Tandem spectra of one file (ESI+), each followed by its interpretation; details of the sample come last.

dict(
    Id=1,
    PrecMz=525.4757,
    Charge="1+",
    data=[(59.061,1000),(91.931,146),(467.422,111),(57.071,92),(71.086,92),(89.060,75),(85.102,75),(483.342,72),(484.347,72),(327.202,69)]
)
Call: Low-mass fragments fit 89.060 C4H9O2+, 85.102 C6H13+, 71.086 C5H11+, 59.061 C2H7N2+, 57.071 C4H9+. It comes off at 9.7 min.

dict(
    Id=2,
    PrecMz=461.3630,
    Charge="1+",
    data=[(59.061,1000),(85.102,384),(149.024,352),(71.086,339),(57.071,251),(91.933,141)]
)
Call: Composition C29H49O4+; not identified further. Likely class: Benzene and substituted derivatives. It comes off at 9.6 min.
Fragment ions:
  57.071 C4H9+
  71.086 C5H11+
  85.102 C6H13+
  149.024 C8H5O3+

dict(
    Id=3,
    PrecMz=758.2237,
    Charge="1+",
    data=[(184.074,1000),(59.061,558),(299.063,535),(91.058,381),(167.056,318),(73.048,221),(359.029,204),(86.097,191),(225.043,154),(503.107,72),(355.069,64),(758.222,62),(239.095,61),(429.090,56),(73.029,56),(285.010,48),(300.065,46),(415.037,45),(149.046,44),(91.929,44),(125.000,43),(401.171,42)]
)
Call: Likely siloxane background ion. This scan alone may not settle the call. It comes off at 9.6 min.

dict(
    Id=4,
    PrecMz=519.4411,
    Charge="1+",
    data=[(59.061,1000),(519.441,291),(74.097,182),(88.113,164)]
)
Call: Composition C31H60NaO4+; not identified further. This ion alone may not settle the call. Much of the strong signal is not assigned to this ion. It comes off at 9.9 min.

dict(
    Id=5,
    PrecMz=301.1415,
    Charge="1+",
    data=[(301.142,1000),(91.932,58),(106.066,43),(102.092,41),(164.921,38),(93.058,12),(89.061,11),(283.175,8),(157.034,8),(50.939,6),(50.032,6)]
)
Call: Low-mass fragments fit 106.066 C7H8N+, 89.061 C4H9O2+. It comes off at 9.7 min.

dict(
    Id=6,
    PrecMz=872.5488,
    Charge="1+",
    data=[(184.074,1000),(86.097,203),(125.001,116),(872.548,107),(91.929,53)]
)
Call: Ion formula probably C47H80NNaO10P+. This ion alone may not settle the call. It comes off at 9.8 min.
Fragment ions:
  86.097 C5H12N+
  872.548 C47H80NNaO10P+ precursor

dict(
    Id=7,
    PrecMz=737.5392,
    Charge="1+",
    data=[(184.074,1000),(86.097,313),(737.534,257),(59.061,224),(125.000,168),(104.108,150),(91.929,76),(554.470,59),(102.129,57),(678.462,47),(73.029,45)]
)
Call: Low-mass fragments fit 104.108 C5H14NO+, 102.129 C6H16N+, 86.097 C5H12N+, 59.061 C2H7N2+. It comes off at 9.7 min.

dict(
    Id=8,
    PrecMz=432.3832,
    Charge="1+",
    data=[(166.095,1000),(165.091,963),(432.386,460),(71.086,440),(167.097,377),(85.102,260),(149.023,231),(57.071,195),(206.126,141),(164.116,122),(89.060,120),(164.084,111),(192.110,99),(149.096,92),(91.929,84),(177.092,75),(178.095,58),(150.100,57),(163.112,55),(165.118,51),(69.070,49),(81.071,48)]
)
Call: Low-mass fragments fit 89.060 C4H9O2+, 85.102 C6H13+, 71.086 C5H11+, 57.071 C4H9+. It comes off at 9.9 min.

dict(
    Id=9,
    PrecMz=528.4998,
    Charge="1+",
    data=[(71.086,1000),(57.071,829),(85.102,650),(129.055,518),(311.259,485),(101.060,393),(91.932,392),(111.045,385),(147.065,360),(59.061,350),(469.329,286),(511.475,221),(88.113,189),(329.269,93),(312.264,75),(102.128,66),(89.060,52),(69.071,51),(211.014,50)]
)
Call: C32H66NO4+; most likely C32H62O4 as [M+NH4]+. No structure assigned. It comes off at 9.9 min.
Ranked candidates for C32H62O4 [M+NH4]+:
  bis(11-methyldodecyl) hexanedioate, CC(C)CCCCCCCCCCOC(=O)CCCCC(=O)OCCCCCCCCCCC(C)C: 0.16
  ditridecyl hexanedioate, CCCCCCCCCCCCCOC(=O)CCCCC(=O)OCCCCCCCCCCCCC: 0.12
  none of these: 0.72
Fragment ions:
  57.071 C4H9+
  69.071 C5H9+
  71.086 C5H11+
  85.102 C6H13+
  101.060 C5H9O2+
  111.045 C6H7O2+
  129.055 C6H9O3+
  147.065 C6H11O4+
  329.269 C19H37O4+ (C13H29N lost)
  511.475 C32H63O4+ (NH3 lost)

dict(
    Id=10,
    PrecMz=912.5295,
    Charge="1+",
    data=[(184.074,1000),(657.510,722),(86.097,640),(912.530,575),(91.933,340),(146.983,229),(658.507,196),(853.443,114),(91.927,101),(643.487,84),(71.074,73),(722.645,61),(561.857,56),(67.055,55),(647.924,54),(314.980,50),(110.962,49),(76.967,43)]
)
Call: Low-mass fragments fit 86.097 C5H12N+, 67.055 C5H7+. It comes off at 9.5 min.

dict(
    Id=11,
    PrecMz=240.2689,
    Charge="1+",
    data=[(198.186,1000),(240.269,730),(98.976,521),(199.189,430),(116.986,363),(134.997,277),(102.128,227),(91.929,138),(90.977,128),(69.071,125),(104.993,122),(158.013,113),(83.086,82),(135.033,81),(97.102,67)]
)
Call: Composition C16H34N+; not identified further. This scan alone may not settle the call. Much of the strong signal is not assigned to this ion. It comes off at 9.5 min.

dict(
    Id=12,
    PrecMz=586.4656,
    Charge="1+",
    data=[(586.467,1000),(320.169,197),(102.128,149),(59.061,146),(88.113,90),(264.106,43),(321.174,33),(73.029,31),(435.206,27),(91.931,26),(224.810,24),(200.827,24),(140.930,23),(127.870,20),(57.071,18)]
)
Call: Low-mass fragments fit 102.128 C6H16N+, 88.113 C5H14N+, 73.029 C3H5O2+, 59.061 C2H7N2+, 57.071 C4H9+. It comes off at 9.5 min.

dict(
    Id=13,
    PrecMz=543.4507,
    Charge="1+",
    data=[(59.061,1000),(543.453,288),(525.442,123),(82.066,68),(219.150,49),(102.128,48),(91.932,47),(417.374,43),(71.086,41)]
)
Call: Ranked ion formulas (unconfirmed): C34H59N2O3+ 0.77. If right, neutral C34H58N2O3, [M+H]+. If C34H59N2O3+: assigned ions: 525.442 C34H57N2O2+, 417.374 C28H49O2+, 219.150 C13H19N2O+, 102.128 C6H16N+, 82.066 C5H8N+, 71.086 C5H11+, 59.061 C2H7N2+. Losses from the precursor: H2O to 525.442. It comes off at 9.5 min.

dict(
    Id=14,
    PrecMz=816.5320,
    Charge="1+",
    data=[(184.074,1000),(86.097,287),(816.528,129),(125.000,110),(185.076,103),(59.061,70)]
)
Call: Low-mass fragments fit 86.097 C5H12N+, 59.061 C2H7N2+. It comes off at 9.8 min.

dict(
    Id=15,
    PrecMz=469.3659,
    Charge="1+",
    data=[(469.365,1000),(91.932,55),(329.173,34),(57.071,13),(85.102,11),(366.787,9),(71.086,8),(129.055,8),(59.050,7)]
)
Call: Low-mass fragments fit 85.102 C6H13+, 71.086 C5H11+, 59.050 C3H7O+, 57.071 C4H9+. It comes off at 9.9 min.

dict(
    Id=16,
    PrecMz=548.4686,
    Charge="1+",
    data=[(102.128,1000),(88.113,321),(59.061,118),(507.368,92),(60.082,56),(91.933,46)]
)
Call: Low-mass fragments fit 102.128 C6H16N+, 88.113 C5H14N+, 60.082 C3H10N+, 59.061 C2H7N2+. It comes off at 9.5 min.

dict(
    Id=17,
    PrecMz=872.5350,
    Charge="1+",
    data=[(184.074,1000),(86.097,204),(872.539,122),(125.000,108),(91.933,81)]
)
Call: Ion formula probably C47H80NNaO10P+. This ion alone may not settle the call. It comes off at 9.7 min.
Fragment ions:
  86.097 C5H12N+
  872.539 C47H80NNaO10P+ precursor

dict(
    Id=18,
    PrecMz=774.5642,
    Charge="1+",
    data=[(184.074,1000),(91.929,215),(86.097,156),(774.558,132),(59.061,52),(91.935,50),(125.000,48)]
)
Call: Probably PC 34:2;O, C42H80NO9P, as [M+H]+. It comes off at 9.8 min.
Fragment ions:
  86.097 C5H12N+
  125.000 C2H6O4P+
  184.074 C5H15NO4P+

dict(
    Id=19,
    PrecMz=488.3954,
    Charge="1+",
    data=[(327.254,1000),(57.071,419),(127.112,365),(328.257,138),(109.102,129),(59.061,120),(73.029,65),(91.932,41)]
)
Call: Ion formula probably C27H54NO6+. It comes off at 9.4 min.
Fragment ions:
  57.071 C4H9+
  73.029 C3H5O2+
  109.102 C8H13+
  127.112 C8H15O+
  327.254 C19H35O4+ (C8H19NO2 lost)

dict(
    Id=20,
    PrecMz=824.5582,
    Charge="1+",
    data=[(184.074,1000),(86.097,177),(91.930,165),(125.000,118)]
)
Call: Probably PC 36:2, C44H84NO8P, as [M+K]+. This ion alone may not settle the call. It comes off at 9.3 min.
Fragment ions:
  86.097 C5H12N+

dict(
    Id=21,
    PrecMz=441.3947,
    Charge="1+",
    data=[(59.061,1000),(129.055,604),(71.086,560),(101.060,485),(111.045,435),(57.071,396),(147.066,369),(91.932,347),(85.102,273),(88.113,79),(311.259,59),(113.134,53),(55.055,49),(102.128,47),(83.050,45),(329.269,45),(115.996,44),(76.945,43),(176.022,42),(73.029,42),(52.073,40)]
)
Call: C27H53O4+; most likely C27H52O4 as [M+H]+. No structure assigned. It comes off at 9.6 min.
Ranked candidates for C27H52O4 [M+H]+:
  CCCCCCCCCCCCCOC(=O)CCCCC(=O)OCCCCCCCC (in silico): 0.14
  none of these: 0.86
Fragment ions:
  55.055 C4H7+
  57.071 C4H9+
  71.086 C5H11+
  73.029 C3H5O2+
  83.050 C5H7O+
  85.102 C6H13+
  101.060 C5H9O2+
  111.045 C6H7O2+
  113.134 C8H17+
  129.055 C6H9O3+
  147.066 C6H11O4+
  311.259 C19H35O3+ (C8H18O lost)
  329.269 C19H37O4+ (C8H16 lost)

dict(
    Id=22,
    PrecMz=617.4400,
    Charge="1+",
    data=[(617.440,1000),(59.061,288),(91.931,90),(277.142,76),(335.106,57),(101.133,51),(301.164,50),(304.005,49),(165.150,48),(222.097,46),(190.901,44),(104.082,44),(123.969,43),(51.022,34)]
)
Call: Low-mass fragments fit 104.082 C3H10N3O+, 101.133 C7H17+, 59.061 C2H7N2+. It comes off at 9.8 min.

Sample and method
Organism: Homo sapiens
MS platform: Q-Exactive
Study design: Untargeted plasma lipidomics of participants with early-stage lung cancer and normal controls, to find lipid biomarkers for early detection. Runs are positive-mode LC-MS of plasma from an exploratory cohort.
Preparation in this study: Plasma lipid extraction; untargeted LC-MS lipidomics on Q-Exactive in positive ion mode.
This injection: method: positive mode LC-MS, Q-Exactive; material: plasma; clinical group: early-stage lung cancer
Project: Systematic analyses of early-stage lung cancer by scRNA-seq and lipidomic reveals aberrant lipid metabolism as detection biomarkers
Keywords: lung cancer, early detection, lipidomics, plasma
